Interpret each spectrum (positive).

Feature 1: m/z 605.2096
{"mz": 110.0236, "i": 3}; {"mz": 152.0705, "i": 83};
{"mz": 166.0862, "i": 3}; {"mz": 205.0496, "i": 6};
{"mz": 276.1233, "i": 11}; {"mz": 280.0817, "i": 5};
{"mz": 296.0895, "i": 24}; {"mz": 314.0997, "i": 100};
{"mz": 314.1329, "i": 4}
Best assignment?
Ion C30H34N2NaO10+, likely [2M+Na]+ of C15H17NO5; structure open. Another ion of the same compound would help confirm this. Confidence 0.83. RT 6.6 min.
Peak formulas, by exact mass: m/z 314.0997 C15H17NNaO5+ | m/z 296.0895 C15H15NNaO4+ | m/z 280.0817 C13H14NO6+ | m/z 276.1233 C15H18NO4+ | m/z 205.0496 C11H9O4+ | m/z 152.0705 C8H10NO2+

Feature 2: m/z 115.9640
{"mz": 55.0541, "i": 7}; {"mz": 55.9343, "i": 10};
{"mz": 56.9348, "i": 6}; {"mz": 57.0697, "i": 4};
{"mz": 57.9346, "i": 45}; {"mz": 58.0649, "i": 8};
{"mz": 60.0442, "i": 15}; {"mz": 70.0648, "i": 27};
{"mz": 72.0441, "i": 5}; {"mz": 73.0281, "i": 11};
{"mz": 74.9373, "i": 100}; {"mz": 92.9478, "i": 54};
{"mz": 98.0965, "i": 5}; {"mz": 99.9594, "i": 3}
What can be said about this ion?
Likely nickel adduct ion: NiC2H4NO+. Confidence 0.86. RT 6.3 min.

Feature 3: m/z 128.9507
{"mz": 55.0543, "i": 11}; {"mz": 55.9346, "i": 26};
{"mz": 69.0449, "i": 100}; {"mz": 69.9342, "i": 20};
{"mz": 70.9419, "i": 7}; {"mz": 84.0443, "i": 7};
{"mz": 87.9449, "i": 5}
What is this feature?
Ion formula probably C2H3Cl2O2+. This spectrum alone may not be enough to confirm it. Some main peaks are unassigned, so the spectrum may be mixed. RT 6.3 min.

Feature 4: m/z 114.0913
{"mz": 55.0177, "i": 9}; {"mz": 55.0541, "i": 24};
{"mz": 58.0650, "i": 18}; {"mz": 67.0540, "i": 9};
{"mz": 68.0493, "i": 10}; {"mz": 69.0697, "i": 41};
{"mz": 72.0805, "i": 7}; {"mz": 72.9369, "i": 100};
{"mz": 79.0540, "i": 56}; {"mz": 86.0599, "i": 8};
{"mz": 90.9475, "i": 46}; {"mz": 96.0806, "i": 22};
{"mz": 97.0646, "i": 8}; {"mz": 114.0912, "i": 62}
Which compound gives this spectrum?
Ion C6H12NO+, likely [M+H]+ of C6H11NO; structure open. Confidence 0.79. RT 6.5 min.
Ranked candidates: Caprolactam, OC1=NCCCCC1 as [M+H]+ (12%) | Aminocaproic acid, NCCCCCC(=O)O as [M+H-H2O]+ (4%) | Leucine, CC(C)CC(N)C(=O)O as [M+H-H2O]+ (4%) | 3-iminohexan-2-one, CCCC(=N)C(C)=O as [M+H]+ (3%) | none of these (77%)
Peak formulas, by exact mass: m/z 114.0912 C6H12NO+ precursor | m/z 97.0646 C6H9O+ (loss of NH3) | m/z 96.0806 C6H10N+ (loss of H2O) | m/z 86.0599 C4H8NO+ (loss of C2H4) | m/z 79.0540 C6H7+ (loss of H2O + NH3) | m/z 72.0805 C4H10N+ (loss of C2H2O) | m/z 69.0697 C5H9+ (loss of CH3NO) | m/z 68.0493 C4H6N+ (loss of C2H6O) | m/z 67.0540 C5H7+ (loss of CH5NO) | m/z 58.0650 C3H8N+ (loss of C3H4O) | m/z 55.0541 C4H7+ (loss of C2H5NO) | m/z 55.0177 C3H3O+ (loss of C3H9N)

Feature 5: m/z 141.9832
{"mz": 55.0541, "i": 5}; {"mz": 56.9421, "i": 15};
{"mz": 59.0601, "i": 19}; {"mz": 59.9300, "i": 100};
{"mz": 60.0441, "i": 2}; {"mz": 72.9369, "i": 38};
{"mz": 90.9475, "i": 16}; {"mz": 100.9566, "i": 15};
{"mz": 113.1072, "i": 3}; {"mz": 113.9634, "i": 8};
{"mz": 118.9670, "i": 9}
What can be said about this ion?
Reads as inorganic or metal-containing ion. Confidence 0.80. RT 6.6 min.

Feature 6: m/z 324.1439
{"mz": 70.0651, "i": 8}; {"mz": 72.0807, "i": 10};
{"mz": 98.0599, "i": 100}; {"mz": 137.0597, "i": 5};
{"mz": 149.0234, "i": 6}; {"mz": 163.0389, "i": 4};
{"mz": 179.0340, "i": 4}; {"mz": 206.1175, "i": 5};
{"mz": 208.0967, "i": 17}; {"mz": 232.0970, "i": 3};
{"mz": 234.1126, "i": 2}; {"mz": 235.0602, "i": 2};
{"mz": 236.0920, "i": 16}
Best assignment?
Ion C16H22NO6+, likely [M+H]+ of C16H21NO6; structure open. Confidence 0.87. RT 6.1 min.
Peak formulas, by exact mass: m/z 236.0920 C12H14NO4+ (loss of C4H8O2) | m/z 208.0967 C11H14NO3+ (loss of C5H8O3) | m/z 206.1175 C12H16NO2+ (loss of C4H6O4) | m/z 149.0234 C8H5O3+ (loss of C8H17NO3) | m/z 137.0597 C8H9O2+ (loss of C8H13NO4) | m/z 98.0599 C5H8NO+ | m/z 72.0807 C4H10N+ | m/z 70.0651 C4H8N+

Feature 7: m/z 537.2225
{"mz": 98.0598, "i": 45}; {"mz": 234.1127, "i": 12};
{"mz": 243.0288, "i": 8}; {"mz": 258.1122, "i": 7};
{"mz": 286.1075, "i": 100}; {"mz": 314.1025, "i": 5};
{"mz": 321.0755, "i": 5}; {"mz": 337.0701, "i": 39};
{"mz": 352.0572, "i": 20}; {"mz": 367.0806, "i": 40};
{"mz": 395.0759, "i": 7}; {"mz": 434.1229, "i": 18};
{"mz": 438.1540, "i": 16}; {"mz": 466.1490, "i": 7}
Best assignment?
Ion formula probably C29H33N2O8+. Confidence 0.51. RT 6.7 min.
Peak formulas, by exact mass: m/z 466.1490 C25H24NO8+ (loss of C4H9N) | m/z 438.1540 C24H24NO7+ (loss of C5H9NO) | m/z 434.1229 C24H20NO7+ (loss of C5H13NO) | m/z 395.0759 C21H15O8+ (loss of C8H18N2) | m/z 367.0806 C20H15O7+ (loss of C9H18N2O) | m/z 352.0572 C19H12O7+• | m/z 337.0701 C19H13O6+ | m/z 321.0755 C19H13O5+ | m/z 314.1025 C17H16NO5+ | m/z 286.1075 C16H16NO4+ | m/z 258.1122 C15H16NO3+ | m/z 243.0288 C13H7O5+ | m/z 234.1127 C13H16NO3+ | m/z 98.0598 C5H8NO+

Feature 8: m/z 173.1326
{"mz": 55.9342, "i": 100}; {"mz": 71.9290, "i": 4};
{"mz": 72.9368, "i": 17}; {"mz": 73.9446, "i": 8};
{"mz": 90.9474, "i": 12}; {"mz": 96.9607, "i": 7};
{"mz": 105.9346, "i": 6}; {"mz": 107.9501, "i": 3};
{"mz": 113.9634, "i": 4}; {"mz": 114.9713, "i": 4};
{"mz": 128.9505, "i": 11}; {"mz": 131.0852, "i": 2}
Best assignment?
Reads as inorganic or metal-containing ion. Confidence 0.80. RT 6.7 min.

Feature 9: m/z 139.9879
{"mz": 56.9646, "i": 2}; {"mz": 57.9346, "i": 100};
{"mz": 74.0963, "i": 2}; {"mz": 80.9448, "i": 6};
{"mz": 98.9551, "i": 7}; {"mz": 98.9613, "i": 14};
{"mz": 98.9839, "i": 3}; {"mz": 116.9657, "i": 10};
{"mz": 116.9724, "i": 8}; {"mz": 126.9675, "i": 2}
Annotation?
Reads as inorganic or metal-containing ion. Confidence 0.80. RT 6.4 min.

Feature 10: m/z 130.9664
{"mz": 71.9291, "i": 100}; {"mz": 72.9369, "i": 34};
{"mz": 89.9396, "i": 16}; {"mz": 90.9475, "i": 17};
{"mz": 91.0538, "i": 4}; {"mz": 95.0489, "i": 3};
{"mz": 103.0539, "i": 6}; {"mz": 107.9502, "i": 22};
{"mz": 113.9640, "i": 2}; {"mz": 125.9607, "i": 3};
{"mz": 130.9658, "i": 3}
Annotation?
Reads as inorganic or metal-containing ion. Confidence 0.80. RT 6.6 min.

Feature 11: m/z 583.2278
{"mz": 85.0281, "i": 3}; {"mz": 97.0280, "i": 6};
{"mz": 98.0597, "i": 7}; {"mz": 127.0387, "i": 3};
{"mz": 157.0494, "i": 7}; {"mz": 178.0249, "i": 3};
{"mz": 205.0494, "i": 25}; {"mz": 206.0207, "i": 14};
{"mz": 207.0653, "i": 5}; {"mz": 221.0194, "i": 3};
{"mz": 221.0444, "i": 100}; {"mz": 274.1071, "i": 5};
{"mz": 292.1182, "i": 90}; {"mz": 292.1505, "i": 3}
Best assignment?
Ion formula probably C30H35N2O10+. Another ion of the same compound would help confirm this. Confidence 0.78. RT 6.6 min.
Peak formulas, by exact mass: m/z 292.1182 C15H18NO5+ | m/z 274.1071 C15H16NO4+ | m/z 221.0444 C11H9O5+ | m/z 207.0653 C11H11O4+ | m/z 206.0207 C10H6O5+• | m/z 205.0494 C11H9O4+ | m/z 157.0494 C7H9O4+ | m/z 98.0597 C5H8NO+ | m/z 97.0280 C5H5O2+

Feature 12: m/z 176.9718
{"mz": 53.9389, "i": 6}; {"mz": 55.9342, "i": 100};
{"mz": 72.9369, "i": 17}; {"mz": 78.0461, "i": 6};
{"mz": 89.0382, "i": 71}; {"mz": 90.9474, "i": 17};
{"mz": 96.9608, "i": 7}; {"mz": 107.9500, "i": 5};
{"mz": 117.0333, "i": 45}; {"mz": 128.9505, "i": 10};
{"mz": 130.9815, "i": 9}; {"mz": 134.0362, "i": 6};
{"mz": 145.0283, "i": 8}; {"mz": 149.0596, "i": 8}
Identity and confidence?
Reads as inorganic or metal-containing ion. Confidence 0.80. RT 6.5 min.

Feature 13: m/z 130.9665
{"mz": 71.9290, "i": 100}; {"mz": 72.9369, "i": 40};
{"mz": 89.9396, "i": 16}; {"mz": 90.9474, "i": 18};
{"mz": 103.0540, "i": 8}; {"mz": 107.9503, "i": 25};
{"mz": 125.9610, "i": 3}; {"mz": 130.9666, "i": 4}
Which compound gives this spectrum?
Reads as inorganic or metal-containing ion. Confidence 0.80. RT 6.3 min.

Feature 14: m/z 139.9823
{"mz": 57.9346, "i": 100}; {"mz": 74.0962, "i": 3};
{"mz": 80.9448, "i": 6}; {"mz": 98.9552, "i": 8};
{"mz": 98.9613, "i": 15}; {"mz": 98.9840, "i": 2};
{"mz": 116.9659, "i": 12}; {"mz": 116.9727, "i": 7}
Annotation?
Reads as inorganic or metal-containing ion. Confidence 0.80. RT 6.2 min.

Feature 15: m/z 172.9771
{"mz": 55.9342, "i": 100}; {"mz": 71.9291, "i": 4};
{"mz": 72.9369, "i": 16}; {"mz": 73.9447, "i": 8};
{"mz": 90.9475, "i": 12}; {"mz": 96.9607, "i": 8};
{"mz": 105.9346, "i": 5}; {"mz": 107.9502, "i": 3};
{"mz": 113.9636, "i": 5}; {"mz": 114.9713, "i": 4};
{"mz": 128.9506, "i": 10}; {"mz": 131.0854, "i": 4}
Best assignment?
Reads as inorganic or metal-containing ion. Confidence 0.80. RT 6.7 min.

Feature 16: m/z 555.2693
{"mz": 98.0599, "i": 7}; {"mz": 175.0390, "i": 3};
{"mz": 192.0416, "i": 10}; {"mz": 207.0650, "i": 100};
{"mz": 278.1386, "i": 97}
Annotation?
Ion C30H39N2O8+, likely [2M+H]+ of C15H19NO4; structure open. Class: Cinnamic acids and derivatives. Another ion of the same compound would help confirm this. Confidence 0.81. RT 6.5 min.
Peak formulas, by exact mass: m/z 278.1386 C15H20NO4+ | m/z 207.0650 C11H11O4+ | m/z 192.0416 C10H8O4+• | m/z 98.0599 C5H8NO+

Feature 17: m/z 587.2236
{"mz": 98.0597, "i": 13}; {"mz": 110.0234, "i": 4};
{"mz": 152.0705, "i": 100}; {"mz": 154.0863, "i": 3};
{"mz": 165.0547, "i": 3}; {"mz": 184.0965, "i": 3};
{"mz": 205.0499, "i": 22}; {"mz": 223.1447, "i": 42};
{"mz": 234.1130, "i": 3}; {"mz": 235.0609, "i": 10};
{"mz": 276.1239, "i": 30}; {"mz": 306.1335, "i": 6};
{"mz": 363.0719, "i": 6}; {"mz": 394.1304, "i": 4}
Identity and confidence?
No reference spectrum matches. No confident formula. Low-mass fragments fit 152.0705 C8H10NO2+, 98.0597 C5H8NO+. RT 6.2 min.

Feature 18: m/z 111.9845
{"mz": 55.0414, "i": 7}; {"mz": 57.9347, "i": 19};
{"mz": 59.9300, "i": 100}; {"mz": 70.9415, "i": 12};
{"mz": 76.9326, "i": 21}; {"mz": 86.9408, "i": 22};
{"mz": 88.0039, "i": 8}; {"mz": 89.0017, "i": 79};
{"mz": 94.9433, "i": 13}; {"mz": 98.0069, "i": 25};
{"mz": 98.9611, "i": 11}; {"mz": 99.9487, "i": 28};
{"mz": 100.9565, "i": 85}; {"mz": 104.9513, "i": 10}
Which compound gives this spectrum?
Reads as inorganic or metal-containing ion. Confidence 0.80. RT 6.6 min.

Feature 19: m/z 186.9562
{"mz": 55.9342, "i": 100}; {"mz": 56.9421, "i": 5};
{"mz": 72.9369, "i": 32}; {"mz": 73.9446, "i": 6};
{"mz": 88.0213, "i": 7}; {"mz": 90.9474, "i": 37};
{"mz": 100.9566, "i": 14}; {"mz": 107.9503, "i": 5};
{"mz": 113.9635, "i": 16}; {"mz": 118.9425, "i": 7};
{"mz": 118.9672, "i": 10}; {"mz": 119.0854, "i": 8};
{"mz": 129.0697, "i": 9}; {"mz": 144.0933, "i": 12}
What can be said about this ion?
Reads as inorganic or metal-containing ion. Confidence 0.80. RT 6.3 min.

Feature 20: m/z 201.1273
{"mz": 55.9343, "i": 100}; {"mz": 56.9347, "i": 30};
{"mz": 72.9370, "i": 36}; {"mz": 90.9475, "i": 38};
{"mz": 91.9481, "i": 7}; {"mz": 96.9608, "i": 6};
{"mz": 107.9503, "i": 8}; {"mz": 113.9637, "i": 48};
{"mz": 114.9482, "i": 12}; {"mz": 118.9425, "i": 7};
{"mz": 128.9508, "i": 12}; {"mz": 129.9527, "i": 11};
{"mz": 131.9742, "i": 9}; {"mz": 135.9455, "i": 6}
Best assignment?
Reads as inorganic or metal-containing ion. Confidence 0.80. RT 6.4 min.

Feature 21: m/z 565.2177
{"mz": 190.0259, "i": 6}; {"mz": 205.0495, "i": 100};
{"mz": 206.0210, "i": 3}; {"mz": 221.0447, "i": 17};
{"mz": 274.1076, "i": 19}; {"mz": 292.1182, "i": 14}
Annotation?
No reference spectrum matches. Ranked ion formulas (unconfirmed): C30H33N2O9+ (score 0.29, explains 100%). RT 6.6 min.

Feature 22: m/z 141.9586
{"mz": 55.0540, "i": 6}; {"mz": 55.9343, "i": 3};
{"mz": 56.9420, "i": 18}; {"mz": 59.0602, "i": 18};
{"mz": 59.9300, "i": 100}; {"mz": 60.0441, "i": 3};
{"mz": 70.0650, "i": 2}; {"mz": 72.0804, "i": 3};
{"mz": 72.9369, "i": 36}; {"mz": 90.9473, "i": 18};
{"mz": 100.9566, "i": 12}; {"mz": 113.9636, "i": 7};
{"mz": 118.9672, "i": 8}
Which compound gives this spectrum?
Reads as inorganic or metal-containing ion. Confidence 0.80. RT 6.3 min.

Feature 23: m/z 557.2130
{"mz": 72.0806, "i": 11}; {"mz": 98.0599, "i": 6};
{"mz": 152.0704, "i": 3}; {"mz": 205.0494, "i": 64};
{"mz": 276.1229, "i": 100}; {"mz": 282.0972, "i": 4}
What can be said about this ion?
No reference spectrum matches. Ranked ion formulas (unconfirmed): C28H33N2O10+ (score 0.37, explains 100%). Low-mass fragments fit 98.0599 C5H8NO+, 72.0806 C4H10N+. RT 6.2 min.

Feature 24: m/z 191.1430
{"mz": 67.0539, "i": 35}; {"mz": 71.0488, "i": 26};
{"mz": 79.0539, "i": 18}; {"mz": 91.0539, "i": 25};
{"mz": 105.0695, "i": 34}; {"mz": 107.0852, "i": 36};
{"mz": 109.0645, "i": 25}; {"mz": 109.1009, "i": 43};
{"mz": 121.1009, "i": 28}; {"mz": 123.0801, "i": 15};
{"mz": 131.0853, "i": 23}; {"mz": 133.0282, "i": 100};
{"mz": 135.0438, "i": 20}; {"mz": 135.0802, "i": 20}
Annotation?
Ion formula probably C13H19O+. Confidence 0.89. RT 6.7 min.
Peak formulas, by exact mass: m/z 135.0802 C9H11O+ (loss of C4H8) | m/z 131.0853 C10H11+ (loss of C3H8O) | m/z 123.0801 C8H11O+ (loss of C5H8) | m/z 121.1009 C9H13+ (loss of C4H6O) | m/z 109.1009 C8H13+ (loss of C5H6O) | m/z 109.0645 C7H9O+ (loss of C6H10) | m/z 107.0852 C8H11+ (loss of C5H8O) | m/z 105.0695 C8H9+ (loss of C5H10O) | m/z 91.0539 C7H7+ (loss of C6H12O) | m/z 79.0539 C6H7+ (loss of C7H12O) | m/z 71.0488 C4H7O+ (loss of C9H12) | m/z 67.0539 C5H7+ (loss of C8H12O)

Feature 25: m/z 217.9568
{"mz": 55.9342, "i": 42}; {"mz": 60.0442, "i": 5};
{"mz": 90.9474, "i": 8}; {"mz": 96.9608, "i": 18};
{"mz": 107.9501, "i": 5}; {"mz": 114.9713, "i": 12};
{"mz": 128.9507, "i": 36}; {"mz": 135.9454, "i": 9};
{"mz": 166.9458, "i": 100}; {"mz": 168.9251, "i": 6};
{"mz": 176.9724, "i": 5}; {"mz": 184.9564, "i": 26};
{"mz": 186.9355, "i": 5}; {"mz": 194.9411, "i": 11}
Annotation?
Reads as inorganic or metal-containing ion. Confidence 0.80. RT 6.3 min.

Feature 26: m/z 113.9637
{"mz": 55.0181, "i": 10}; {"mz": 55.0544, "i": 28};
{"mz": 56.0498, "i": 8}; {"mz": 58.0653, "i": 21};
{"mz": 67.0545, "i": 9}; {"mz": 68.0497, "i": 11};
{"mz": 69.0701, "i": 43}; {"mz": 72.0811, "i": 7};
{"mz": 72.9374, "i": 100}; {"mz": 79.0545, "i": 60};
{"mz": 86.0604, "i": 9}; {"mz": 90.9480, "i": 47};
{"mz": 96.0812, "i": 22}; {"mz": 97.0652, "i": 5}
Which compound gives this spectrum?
Likely iron adduct ion: FeC2H4NO+. This scan alone may not settle the call. Confidence 0.95. RT 6.2 min.

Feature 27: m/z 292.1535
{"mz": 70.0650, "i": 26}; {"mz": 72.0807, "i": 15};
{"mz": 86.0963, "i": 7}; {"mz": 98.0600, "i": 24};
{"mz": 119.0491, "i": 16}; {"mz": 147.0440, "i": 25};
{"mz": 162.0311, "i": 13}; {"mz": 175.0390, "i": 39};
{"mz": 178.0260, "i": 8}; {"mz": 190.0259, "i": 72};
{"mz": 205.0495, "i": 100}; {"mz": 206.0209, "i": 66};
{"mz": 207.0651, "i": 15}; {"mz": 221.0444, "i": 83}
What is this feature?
[M+H]+ of C16H21NO4; best candidate, uncertain: COc1cc(C=CC(=O)N2CCCCC2)cc(OC)c1O. This scan alone may not settle the call. Confidence 0.58. RT 6.6 min.
Ranked candidates for C16H21NO4 [M+H]+: COc1cc(C=CC(=O)N2CCCCC2)cc(OC)c1O (58%) | none of these (42%)
Peak formulas, by exact mass: m/z 207.0651 C11H11O4+ (loss of C5H11N) | m/z 205.0495 C11H9O4+ (loss of C5H13N) | m/z 190.0259 C10H6O4+• | m/z 175.0390 C10H7O3+ (loss of C6H15NO) | m/z 162.0311 C9H6O3+• | m/z 147.0440 C9H7O2+ (loss of C7H15NO2) | m/z 119.0491 C8H7O+ (loss of C8H15NO3) | m/z 98.0600 C5H8NO+ (loss of C11H14O3) | m/z 86.0963 C5H12N+ | m/z 72.0807 C4H10N+ | m/z 70.0650 C4H8N+

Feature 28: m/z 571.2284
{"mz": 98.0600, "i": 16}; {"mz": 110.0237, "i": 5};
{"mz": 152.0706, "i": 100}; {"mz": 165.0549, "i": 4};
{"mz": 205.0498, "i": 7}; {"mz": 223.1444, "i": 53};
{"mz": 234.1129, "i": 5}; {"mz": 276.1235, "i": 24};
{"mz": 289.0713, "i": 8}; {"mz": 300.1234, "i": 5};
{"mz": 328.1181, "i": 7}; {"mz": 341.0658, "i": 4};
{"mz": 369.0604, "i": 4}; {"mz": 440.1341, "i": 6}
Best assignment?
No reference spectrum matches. Ranked ion formulas (unconfirmed): C29H35N2O10+ (score 0.24, explains 92%). Low-mass fragments fit 152.0706 C8H10NO2+, 98.0600 C5H8NO+. RT 6.3 min.

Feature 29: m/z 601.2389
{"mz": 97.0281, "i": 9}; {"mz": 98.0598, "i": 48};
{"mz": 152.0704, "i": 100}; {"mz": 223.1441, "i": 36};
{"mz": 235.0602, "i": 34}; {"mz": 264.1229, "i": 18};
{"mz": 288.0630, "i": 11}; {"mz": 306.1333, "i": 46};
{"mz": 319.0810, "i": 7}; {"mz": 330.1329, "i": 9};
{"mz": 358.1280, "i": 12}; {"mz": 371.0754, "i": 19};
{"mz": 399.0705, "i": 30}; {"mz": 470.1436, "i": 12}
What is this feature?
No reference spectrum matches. Ranked ion formulas (unconfirmed): C30H37N2O11+ (score 0.26, explains 100%). Low-mass fragments fit 152.0704 C8H10NO2+, 98.0598 C5H8NO+, 97.0281 C5H5O2+. RT 6.6 min.

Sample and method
Species: Piper
Acquired on: Orbitrap ID-X
Preparation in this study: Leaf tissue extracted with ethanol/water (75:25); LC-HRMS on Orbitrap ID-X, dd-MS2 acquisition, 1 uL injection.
Study design: Twenty-seven Piper species were profiled by untargeted LC-HRMS to survey their chemistry, especially alkaloids. Leaf extracts were analysed in data-dependent acquisition mode. Each run is a different species.
Run details: extract: ethanol/water 75:25; material: leaf; method: LC-HRMS Orbitrap ID-X, dd-MS2, 1 uL injection
Study: Piper Plants LC-HRMS Screening
Keywords: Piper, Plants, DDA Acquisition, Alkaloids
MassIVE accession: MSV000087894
